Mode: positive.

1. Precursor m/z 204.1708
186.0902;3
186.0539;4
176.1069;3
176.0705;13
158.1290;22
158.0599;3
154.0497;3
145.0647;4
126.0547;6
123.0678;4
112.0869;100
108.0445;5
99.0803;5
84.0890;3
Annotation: Ion C9H22N3O2+, likely [M+H]+ of C9H21N3O2; structure open. This scan alone may not settle the call. Eluted at 1.7 min.

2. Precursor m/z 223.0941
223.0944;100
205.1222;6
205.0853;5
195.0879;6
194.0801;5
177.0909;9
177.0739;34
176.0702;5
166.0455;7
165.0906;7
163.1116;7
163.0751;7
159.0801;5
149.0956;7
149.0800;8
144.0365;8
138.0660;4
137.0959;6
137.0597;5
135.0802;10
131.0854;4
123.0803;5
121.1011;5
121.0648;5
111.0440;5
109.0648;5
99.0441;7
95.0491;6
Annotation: Tentative composition C10H16NaO4+. This scan alone may not settle the call. Eluted at 1.9 min.

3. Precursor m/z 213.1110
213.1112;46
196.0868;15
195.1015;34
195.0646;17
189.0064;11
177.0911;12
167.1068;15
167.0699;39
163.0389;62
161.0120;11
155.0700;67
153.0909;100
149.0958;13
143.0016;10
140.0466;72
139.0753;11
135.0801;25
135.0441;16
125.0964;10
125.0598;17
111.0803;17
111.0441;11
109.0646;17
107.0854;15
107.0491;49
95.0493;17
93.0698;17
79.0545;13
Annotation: Tentative composition C11H17O4+. This scan alone may not settle the call. Eluted at 1.7 min.

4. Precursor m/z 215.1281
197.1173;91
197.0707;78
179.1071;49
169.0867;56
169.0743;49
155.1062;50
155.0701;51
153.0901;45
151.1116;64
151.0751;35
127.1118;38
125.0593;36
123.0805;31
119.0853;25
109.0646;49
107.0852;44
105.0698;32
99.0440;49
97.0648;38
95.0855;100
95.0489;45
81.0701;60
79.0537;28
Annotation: Fragment formulas: 197.1173 C11H17O3+, 151.1116 C10H15O+, 95.0855 C7H11+, 81.0701 C6H9+. Tentative composition C11H19O4+. Eluted at 1.9 min.

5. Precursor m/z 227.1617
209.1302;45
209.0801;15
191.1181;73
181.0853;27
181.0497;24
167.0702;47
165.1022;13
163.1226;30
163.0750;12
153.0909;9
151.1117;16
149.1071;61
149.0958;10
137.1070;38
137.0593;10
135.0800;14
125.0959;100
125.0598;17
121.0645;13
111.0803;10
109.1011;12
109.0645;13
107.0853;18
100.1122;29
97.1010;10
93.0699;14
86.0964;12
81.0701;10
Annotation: Small ions: 151.1117 C10H15O+. Eluted at 1.7 min.

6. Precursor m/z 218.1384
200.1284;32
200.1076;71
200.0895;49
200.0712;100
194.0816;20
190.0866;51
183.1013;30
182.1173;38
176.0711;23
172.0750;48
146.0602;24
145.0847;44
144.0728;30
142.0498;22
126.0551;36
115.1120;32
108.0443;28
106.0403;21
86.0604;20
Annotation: Tentative composition C10H20NO4+. This scan alone may not settle the call. Eluted at 1.7 min.

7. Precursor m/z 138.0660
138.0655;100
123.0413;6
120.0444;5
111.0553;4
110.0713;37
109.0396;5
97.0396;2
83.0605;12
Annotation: Main product ions: 110.0713 C5H8N3+, 109.0396 C5H5N2O+, 83.0605 C4H7N2+. Ion C6H8N3O+, likely [M+H]+ of C6H7N3O; structure open. Eluted at 1.8 min.

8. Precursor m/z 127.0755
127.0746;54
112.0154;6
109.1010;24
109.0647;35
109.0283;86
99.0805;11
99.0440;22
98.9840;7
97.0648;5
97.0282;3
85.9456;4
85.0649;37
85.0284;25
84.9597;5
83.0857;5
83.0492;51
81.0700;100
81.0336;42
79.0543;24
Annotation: Main product ions: 83.0492 C5H7O+, 81.0700 C6H9+, 81.0336 C5H5O+. Ion C7H11O2+, likely [M+H]+ of C7H10O2; structure open. Eluted at 1.6 min.
Chance of each structure for C7H10O2 [M+H]+: 2-oxohept-3-enal, CCCC=CC(=O)C=O (4%); 5-propylfuran-3-one, CCCC1=CC(=O)CO1 (4%); 2-propylbut-2-enedial, CCCC(C=O)=CC=O (4%); 4-oxohept-2-enal, CCCC(=O)C=CC=O (4%); none of these (84%)

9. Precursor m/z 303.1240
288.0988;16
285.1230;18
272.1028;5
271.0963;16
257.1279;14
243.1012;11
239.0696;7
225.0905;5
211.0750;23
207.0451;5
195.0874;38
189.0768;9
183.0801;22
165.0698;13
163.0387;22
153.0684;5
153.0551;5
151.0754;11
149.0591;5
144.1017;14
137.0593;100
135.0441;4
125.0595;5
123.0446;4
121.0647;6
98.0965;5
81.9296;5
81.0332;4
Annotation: Main product ions: 211.0750 C14H11O2+, 183.0801 C13H11O+, 137.0593 C8H9O2+. Tentative composition C17H19O5+. Eluted at 2.0 min.

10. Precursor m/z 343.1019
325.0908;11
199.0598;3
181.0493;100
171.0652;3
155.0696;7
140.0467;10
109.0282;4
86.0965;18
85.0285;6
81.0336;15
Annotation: Neutral losses: H2O to 325.0908, C6H10O5 to 181.0493. Small ions: 86.0965 C5H12N+, 85.0285 C4H5O2+, 81.0336 C5H5O+. Often a marker: 86.0965 (leucine or isoleucine immonium); isomers are possible. Eluted at 1.6 min.

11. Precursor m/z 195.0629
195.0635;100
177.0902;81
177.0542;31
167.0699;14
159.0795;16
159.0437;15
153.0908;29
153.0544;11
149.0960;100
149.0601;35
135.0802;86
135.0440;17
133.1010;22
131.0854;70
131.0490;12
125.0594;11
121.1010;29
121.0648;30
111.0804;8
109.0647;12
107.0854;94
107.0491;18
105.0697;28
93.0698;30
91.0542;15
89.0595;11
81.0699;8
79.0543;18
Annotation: Fragments: 135.0440 C8H7O2+, 121.0648 C8H9O+, 107.0491 C7H7O+, 93.0698 C7H9+, 91.0542 C7H7+, 79.0543 C6H7+. Tentative composition C8H12NaO4+. Eluted at 1.2 min.

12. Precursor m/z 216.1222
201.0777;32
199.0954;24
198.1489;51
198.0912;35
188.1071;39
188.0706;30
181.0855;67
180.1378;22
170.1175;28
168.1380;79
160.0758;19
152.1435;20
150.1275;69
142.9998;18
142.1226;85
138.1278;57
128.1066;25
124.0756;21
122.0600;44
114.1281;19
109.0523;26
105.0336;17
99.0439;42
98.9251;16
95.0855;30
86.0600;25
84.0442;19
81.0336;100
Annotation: Tentative composition C10H18NO4+. Eluted at 2.0 min.

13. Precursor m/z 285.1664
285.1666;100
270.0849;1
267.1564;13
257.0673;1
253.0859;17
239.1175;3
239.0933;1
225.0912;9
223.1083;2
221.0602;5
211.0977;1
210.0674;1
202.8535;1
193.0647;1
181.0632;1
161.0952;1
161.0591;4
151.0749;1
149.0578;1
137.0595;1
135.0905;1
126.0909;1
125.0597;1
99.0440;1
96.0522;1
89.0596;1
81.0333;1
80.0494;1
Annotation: Neutral losses: H2O to 267.1564. Eluted at 1.8 min.

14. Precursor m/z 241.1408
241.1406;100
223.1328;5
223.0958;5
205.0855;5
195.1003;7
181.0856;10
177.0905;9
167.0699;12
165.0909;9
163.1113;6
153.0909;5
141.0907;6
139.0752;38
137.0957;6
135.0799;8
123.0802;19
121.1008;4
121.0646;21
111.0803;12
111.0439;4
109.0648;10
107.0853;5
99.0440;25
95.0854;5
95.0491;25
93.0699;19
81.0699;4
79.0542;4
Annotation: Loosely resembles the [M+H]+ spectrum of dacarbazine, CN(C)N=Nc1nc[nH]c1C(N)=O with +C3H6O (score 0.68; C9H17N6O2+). Formula candidates: C11H22NaO4+ (79% of fragment height). Eluted at 2.0 min.

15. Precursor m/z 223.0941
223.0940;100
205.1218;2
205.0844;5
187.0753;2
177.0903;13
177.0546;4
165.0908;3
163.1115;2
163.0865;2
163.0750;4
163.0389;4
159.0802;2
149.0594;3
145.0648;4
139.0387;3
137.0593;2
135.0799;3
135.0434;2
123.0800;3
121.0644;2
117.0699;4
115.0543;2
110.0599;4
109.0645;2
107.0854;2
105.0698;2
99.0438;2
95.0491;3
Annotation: Ion C10H16NaO4+, likely [M+Na]+ of C10H16O4; structure open. This scan alone may not settle the call. Eluted at 1.4 min.

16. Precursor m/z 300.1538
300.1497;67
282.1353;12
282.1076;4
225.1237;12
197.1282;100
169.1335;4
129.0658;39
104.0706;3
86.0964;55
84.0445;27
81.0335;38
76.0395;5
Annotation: Formula candidates: C13H22N3O5+ (84% of fragment height). Small ions: 129.0658 C5H9N2O2+, 86.0964 C5H12N+, 84.0445 C4H6NO+, 81.0335 C5H5O+, 76.0395 C2H6NO2+. Often a marker: 86.0964 (leucine or isoleucine immonium), 84.0445 (glutamate or glutamine fragment); isomers are possible. Eluted at 1.4 min.

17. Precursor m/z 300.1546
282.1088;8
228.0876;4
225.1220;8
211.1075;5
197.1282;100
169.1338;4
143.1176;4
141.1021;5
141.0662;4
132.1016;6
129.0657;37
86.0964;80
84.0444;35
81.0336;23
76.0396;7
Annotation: Assigned ions: 197.1282 C10H17N2O2+, 86.0964 C5H12N+. Ion C13H22N3O5+, likely [M+H]+ of C13H21N3O5; structure open. Eluted at 2.0 min.

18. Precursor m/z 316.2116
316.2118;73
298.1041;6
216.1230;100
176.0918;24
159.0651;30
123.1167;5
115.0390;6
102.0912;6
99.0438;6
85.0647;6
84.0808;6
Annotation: Fragment formulas: 216.1230 C10H18NO4+, 159.0651 C7H11O4+. [M+H]+ of C16H29NO5; best candidate, uncertain: COC(=O)CCC(=O)OCCN1C(C)(C)CC(O)CC1(C)C. Eluted at 1.4 min.
Chance of each structure for C16H29NO5 [M+H]+: COC(=O)CCC(=O)OCCN1C(C)(C)CC(O)CC1(C)C (66%); C=C(CC(=O)OC)OOCCN1C(C)(C)CC(O)CC1(C)C (6%); COC(=O)CCC(=O)OCCN1C(C)(C)CCC(O)C1(C)C (3%); none of these (25%)

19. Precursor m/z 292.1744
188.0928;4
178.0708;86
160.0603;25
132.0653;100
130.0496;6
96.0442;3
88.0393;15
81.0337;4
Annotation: Assigned ions: 178.0708 C6H12NO5+, 160.0603 C6H10NO4+, 132.0653 C5H10NO3+, 130.0496 C5H8NO3+, 88.0393 C3H6NO2+, 81.0337 C5H5O+. Ion C13H26NO6+, likely [M+H]+ of C13H25NO6; structure open. Eluted at 1.9 min.
Chance of each structure for C13H25NO6 [M+H]+: CCCCCC(=O)CC(NCC(O)C(O)CO)C(=O)O (in silico) (11%); none of these (89%)

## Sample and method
Source given for the study: Homo sapiens
Instrument: Q Exactive
Extract: ethanol
Setting: house
Material: surface swab
Project: Homechem LCMS data
Keywords: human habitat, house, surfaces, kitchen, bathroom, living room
